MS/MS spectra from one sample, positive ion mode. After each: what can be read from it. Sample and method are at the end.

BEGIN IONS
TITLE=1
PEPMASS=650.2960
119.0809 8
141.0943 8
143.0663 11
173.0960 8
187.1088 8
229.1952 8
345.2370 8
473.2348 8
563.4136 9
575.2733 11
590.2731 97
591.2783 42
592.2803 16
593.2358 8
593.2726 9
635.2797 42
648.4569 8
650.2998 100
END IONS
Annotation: Ion formula probably C37H40N5O6+. This scan alone may not settle the call. Observed at 442 s.

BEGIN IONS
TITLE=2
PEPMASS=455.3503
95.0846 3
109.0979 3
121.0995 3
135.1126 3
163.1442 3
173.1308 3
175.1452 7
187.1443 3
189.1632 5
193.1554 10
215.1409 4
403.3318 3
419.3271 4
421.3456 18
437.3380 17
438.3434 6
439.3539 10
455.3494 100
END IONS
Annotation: Ion formula C30H47O3+; adduct and structure open. This scan alone may not settle the call. Observed at 443 s.

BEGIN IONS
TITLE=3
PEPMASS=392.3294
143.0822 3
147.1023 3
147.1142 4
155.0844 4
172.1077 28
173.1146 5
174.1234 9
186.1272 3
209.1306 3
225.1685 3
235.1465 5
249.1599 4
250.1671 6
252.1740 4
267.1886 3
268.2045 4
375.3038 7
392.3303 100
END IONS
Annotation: Ion formula probably C28H42N+. This scan alone may not settle the call. Observed at 444 s.

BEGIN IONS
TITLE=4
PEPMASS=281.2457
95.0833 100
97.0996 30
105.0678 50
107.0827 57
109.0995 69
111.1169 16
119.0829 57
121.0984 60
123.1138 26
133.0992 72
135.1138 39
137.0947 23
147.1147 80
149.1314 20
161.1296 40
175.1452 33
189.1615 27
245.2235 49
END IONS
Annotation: Ion formula probably C18H33O2+. This scan alone may not settle the call. Much of the strong signal is not assigned to this ion. Observed at 444 s.

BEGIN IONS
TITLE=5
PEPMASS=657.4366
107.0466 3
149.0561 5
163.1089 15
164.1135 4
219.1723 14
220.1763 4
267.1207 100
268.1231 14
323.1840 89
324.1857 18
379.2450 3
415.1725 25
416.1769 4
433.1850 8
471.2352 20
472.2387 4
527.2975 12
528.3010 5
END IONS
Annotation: Ion formula probably C39H61O8+. This scan alone may not settle the call. Observed at 447 s.

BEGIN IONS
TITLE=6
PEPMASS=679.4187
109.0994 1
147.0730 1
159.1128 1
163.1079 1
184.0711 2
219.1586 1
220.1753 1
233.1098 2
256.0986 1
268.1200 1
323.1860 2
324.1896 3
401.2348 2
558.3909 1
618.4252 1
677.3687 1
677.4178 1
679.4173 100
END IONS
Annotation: Small ions: 159.1128 C7H15N2O2+. No confident formula. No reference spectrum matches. Observed at 447 s.

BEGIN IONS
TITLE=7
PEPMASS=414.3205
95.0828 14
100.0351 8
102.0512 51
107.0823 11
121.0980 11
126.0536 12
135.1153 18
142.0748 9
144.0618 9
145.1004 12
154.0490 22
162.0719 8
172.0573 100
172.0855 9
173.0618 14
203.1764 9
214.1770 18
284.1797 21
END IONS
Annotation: Ion formula probably C23H44NO5+. This scan alone may not settle the call. Observed at 448 s.

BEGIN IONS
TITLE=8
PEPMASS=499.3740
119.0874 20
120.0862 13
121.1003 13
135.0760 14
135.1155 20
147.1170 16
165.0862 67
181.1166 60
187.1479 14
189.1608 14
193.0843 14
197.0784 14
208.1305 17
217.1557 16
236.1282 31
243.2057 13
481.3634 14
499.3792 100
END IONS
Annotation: Ion formula probably C30H52NaO4+. Observed at 449 s.

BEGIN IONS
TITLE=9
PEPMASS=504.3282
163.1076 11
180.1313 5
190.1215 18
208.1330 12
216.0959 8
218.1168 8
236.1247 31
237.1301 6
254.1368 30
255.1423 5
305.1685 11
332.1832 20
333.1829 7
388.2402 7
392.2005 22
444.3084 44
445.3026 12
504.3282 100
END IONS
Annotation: Ion formula probably C27H47NNaO6+. (p = 0.61). Observed at 457 s.
Peak assignments: 504.3282 = precursor; 444.3084 = C25H43NNaO4+ (loss of C2H4O2); 332.1832 = C17H27NNaO4+; 254.1368 = C11H21NNaO4+; 236.1247 = C11H19NNaO3+; 218.1168 = C13H16NO2+; 208.1330 = C12H18NO2+

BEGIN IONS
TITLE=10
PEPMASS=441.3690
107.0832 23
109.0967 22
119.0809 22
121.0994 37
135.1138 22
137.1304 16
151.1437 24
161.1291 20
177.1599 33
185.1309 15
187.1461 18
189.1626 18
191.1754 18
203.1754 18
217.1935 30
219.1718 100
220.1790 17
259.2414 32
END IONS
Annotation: Small ions: 119.0809 C4H11N2O2+. No confident formula. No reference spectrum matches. Observed at 457 s.

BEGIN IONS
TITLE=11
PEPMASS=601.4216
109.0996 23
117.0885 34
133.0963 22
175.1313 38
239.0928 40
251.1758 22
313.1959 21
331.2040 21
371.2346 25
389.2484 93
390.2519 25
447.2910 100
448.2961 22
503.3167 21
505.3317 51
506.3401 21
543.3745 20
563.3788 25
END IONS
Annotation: Ion formula probably C40H57O4+. This scan alone may not settle the call. Observed at 459 s.

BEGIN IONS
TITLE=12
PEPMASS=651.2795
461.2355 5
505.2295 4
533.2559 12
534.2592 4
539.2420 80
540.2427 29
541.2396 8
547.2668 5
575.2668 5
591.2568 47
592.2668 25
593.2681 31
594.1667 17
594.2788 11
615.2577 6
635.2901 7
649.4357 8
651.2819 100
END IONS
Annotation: Ion formula probably C37H39N4O7+. This scan alone may not settle the call. (p = 0.80). Observed at 462 s.
Peak assignments: 651.2819 = precursor; 615.2577 = C37H35N4O5+ (loss of 2 H2O); 591.2568 = C35H35N4O5+ (loss of C2H4O2); 575.2668 = C35H35N4O4+ (loss of C2H4O3); 533.2559 = C33H33N4O3+; 505.2295 = C36H29N2O+

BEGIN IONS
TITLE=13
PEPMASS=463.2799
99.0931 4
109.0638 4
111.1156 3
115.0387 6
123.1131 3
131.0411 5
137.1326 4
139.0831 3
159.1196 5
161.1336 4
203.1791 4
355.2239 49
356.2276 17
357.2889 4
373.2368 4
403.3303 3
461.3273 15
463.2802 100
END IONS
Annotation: Ion formula probably C28H40NaO4+. (p = 0.52). Observed at 465 s.
Peak assignments: 463.2802 = precursor; 373.2368 = C23H33O4+ (loss of C5H7Na); 355.2239 = C21H32NaO3+; 203.1791 = C15H23+; 137.1326 = C10H17+; 115.0387 = C5H7O3+; 109.0638 = C7H9O+
Chance of each structure for C28H40O4 [M+Na]+: 0.31 Jiangxienone, CC(C)C(C)C=CC(C)C1CCC2C(=CC(=O)OC3(C)CCC=CC3=O)C(=O)CCC21C; 0.69 none of these

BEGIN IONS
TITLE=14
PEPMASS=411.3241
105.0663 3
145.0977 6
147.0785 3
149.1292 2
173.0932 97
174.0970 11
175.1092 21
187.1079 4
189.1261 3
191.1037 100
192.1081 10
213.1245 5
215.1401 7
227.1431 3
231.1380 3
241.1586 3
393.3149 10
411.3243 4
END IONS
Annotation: Ion formula C28H43O2+; adduct and structure open. This scan alone may not settle the call. Much of the strong signal is not assigned to this ion. Observed at 466 s.

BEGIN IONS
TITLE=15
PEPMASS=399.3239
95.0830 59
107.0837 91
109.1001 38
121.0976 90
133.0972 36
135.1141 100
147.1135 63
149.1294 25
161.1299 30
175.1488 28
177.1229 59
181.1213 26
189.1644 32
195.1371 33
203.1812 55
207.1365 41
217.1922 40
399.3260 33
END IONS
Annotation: Ion formula C27H43O2+; adduct and structure open. This scan alone may not settle the call. Much of the strong signal is not assigned to this ion. Observed at 466 s.

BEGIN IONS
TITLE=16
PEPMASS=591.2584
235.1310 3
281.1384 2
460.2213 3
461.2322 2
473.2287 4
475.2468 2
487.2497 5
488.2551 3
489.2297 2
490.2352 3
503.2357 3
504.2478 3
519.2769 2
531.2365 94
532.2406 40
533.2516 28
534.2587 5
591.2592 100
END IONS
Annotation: Ion C35H35N4O5+, likely [M+H]+ of C35H34N4O5; structure open. This scan alone may not settle the call. (p = 0.71). Observed at 466 s.
Peak assignments: 591.2592 = precursor; 533.2516 = C33H33N4O3+ (loss of C2H2O2); 531.2365 = C33H31N4O3+ (loss of C2H4O2)

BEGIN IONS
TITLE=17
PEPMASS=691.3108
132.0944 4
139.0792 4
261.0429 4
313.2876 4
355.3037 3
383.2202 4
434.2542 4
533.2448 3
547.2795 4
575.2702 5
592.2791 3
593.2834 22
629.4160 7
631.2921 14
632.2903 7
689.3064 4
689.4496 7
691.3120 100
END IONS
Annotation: Losses from the precursor: C2H4O2 to 631.2921. No confident formula. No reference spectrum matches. Observed at 467 s.

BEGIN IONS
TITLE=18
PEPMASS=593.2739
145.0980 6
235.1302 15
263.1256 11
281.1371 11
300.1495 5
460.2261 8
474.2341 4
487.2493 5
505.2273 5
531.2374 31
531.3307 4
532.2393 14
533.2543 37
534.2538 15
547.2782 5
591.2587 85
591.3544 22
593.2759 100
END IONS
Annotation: Ion formula probably C35H37N4O5+. This scan alone may not settle the call. Observed at 468 s.

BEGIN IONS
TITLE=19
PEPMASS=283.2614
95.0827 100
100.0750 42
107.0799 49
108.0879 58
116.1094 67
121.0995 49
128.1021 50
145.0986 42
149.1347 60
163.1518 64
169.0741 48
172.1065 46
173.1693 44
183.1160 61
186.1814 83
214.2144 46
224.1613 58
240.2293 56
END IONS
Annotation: Ion formula C18H35O2+; adduct and structure open. This scan alone may not settle the call. Much of the strong signal is not assigned to this ion. Observed at 469 s.

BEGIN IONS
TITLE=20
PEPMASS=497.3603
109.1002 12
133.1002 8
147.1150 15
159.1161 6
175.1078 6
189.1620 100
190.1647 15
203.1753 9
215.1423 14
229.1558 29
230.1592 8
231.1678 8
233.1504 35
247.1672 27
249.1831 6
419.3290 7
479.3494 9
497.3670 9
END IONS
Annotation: Ion formula probably C32H49O4+. Observed at 469 s.

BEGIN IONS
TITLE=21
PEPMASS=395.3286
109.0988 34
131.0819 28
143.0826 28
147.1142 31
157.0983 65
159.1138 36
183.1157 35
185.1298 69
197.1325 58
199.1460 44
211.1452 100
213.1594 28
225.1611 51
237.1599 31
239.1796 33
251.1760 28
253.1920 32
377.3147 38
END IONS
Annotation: Ranked ion formulas (unconfirmed): C26H44NaO+ (69% of fragment height). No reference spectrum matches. Observed at 473 s.

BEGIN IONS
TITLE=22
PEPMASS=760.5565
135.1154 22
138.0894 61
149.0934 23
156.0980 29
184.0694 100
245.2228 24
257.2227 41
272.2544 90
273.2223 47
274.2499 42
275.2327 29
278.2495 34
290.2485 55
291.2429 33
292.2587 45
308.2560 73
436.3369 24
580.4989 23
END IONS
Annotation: No confident formula. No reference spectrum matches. Observed at 474 s.

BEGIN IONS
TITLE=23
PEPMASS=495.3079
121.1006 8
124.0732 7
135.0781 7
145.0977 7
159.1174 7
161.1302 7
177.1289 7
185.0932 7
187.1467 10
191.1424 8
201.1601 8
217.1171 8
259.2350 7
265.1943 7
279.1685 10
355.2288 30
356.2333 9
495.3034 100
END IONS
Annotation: Small ions: 159.1174 C12H15+, 121.1006 C9H13+. No confident formula. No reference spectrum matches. Observed at 475 s.

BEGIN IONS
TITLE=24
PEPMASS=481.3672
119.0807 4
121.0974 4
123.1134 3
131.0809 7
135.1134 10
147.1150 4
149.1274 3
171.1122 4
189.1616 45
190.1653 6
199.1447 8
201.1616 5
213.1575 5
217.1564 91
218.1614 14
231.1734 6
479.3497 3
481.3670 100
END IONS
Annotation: Ion formula C32H49O3+; adduct and structure open. This scan alone may not settle the call. Much of the strong signal is not assigned to this ion. Observed at 476 s.

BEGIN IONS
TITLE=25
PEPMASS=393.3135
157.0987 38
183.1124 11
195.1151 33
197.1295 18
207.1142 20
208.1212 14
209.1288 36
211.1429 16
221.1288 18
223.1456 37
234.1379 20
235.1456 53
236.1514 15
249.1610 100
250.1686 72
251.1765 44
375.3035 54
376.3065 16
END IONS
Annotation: Losses from the precursor: H2O to 375.3035. Ranked ion formulas (unconfirmed): C26H42NaO+ (86% of fragment height). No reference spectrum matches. Observed at 477 s.

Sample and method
Species: Atta texana
Mass spectrometer: maXis
Study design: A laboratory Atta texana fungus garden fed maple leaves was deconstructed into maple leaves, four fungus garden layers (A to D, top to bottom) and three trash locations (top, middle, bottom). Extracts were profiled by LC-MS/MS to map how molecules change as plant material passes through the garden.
Sample metadata: method: C18 reversed phase LC, maXis Q-TOF, ESI positive; setting: fungus garden layer D; extract: dichloromethane-methanol (2:1); material: fungus garden
Title: 3D Atta texana fungus garden deconstruction - raw data
Repository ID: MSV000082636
